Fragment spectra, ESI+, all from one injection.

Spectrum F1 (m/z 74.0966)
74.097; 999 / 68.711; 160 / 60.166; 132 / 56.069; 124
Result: The ion is C4H12N+. This scan alone may not settle the call. Retention time: 19.7 min. CE 35.

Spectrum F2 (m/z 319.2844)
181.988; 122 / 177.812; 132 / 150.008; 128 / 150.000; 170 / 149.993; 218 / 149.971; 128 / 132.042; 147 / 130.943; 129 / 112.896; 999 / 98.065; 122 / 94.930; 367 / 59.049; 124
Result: Ion formula probably C18H39O4+. Another ion of the same compound would help confirm this. Much of the strong signal is not assigned to this ion. Retention time: 19.8 min. CE 35.

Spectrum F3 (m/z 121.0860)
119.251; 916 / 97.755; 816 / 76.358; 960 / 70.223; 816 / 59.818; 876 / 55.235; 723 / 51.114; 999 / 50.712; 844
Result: Ion formula probably C5H13O3+. This scan alone may not settle the call. Much of the strong signal is not assigned to this ion. Retention time: 19.8 min. CE 35.

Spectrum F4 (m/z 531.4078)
345.210; 166 [C18H33O4S+] / 319.865; 131 / 176.876; 183 / 168.094; 113 [C13H12+•] / 150.005; 123 / 149.998; 137 / 149.982; 161 / 149.975; 148 / 143.141; 93 / 121.092; 100 / 105.001; 999 [C3H5O2S+] / 85.102; 131 [C6H13+] / 82.956; 109 / 73.029; 112 [C3H5O2+] / 71.086; 158 [C5H11+] / 57.070; 237 [C4H9+]
Result: Ion formula probably C30H59O5S+. Retention time: 19.8 min. CE 35.
Ranked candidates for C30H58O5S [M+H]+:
- 0.46 Didodecyl 3,3'-sulphinylbispropionate, CCCCCCCCCCCCOC(=O)CC[S+]([O-])CCC(=O)OCCCCCCCCCCCC
- 0.54 other

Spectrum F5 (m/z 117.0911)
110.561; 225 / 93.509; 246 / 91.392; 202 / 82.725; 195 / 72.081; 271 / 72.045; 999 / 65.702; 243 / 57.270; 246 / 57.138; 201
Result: Ion C6H13O2+, likely [M+H]+ of C6H12O2; structure open. Much of the strong signal is not assigned to this ion. Retention time: 19.8 min. CE 35.

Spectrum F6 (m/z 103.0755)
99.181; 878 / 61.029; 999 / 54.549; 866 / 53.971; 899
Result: Ion C5H11O2+, likely [M+H]+ of C5H10O2; structure open. Much of the strong signal is not assigned to this ion. Retention time: 19.8 min. CE 35.

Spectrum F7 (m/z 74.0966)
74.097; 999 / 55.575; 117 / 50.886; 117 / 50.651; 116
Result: The ion is C4H12N+. This scan alone may not settle the call. Retention time: 19.8 min. CE 35.

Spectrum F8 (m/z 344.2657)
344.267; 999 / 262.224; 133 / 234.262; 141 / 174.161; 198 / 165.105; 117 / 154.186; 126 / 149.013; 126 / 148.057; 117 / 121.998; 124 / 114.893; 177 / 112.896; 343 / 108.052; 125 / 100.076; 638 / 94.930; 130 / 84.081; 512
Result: No annotation. Retention time: 19.8 min. CE 35.

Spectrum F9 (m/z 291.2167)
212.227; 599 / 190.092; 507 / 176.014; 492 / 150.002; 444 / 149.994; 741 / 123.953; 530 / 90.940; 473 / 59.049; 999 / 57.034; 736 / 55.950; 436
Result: Ion formula probably C15H31O5+. Much of the strong signal is not assigned to this ion. Retention time: 19.8 min. CE 35.

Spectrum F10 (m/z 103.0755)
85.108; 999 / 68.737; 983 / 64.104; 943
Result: Ion formula probably C5H11O2+. Another ion of the same compound would help confirm this. Much of the strong signal is not assigned to this ion. Retention time: 19.8 min. CE 35.

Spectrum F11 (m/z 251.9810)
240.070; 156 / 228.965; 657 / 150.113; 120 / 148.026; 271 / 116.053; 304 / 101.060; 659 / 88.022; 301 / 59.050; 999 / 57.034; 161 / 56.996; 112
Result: Unassigned. Retention time: 19.8 min. CE 35.

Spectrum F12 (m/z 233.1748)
207.330; 108 / 173.552; 165 / 173.533; 286 / 173.330; 89 / 141.532; 95 / 110.730; 90 / 109.232; 82 / 109.017; 91 / 96.623; 79 / 95.337; 82 / 81.493; 78 / 78.134; 80 / 59.049; 404 [C3H7O+] / 57.034; 999 [C3H5O+] / 55.092; 83 / 54.146; 85 / 51.703; 85 / 51.295; 90
Result: The ion is C12H25O4+. Retention time: 19.9 min. CE 35.
Ranked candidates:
- 0.10 3-[3-(3-prop-2-enoxypropoxy)propoxy]propan-1-ol, C=CCOCCCOCCCOCCCO as [M+H]+
- 0.05 Tetrapropylene glycol, CC(O)COC(C)COC(C)COC(C)CO as [M+H-H2O]+
- 0.85 other

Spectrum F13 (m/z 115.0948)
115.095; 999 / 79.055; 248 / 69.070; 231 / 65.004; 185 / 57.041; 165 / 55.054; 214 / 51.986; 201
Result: The ion is C6H12NO+. The selected precursor is its M+1 isotope peak. The spectrum may be mixed. Retention time: 19.9 min. CE 35.

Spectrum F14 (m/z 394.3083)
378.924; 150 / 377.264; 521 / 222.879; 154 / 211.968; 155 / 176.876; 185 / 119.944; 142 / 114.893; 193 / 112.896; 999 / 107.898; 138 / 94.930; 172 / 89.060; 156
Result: The ion is C22H45KNO2+. Another ion of the same compound would help confirm this. Much of the strong signal is not assigned to this ion. The spectrum may be mixed. Retention time: 19.8 min. CE 35.

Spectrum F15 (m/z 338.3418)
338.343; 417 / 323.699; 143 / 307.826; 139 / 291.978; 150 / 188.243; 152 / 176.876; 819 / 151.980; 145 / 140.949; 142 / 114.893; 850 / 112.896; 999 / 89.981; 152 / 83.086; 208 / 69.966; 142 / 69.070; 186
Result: The ion is C22H44NO+. Possibly formed in the source. Much of the strong signal is not assigned to this ion. Retention time: 19.7 min. CE 35.

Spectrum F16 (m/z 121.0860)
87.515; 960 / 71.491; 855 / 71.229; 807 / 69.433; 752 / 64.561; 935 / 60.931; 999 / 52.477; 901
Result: Ion formula probably C5H13O3+. This scan alone may not settle the call. Much of the strong signal is not assigned to this ion. Retention time: 19.9 min. CE 35.

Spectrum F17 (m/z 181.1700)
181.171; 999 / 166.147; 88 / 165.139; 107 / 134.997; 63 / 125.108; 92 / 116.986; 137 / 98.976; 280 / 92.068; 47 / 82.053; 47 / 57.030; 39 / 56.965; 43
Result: Precursor loses C4H8 to 125.108. Retention time: 19.8 min. CE 35.

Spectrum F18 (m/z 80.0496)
80.050; 999 [precursor] / 75.041; 17 / 53.039; 108 [C4H5+ (HCN lost)]
Result: The ion is C5H6N+. This scan alone may not settle the call. Retention time: 19.9 min. CE 35.

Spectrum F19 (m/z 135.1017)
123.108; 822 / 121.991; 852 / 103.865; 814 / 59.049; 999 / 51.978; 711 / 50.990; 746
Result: Ion C6H15O3+, likely [M+H]+ of C6H14O3; structure open. Much of the strong signal is not assigned to this ion. Retention time: 19.8 min. CE 35.

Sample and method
Organism: Vibrio cholerae
MS platform: Thermo Fusion Orbitrap
Run details: material: bacterial cells; method: hilic pos; strain: N16961 background; sample source: Bacterial origin; factor: mutanat
Project: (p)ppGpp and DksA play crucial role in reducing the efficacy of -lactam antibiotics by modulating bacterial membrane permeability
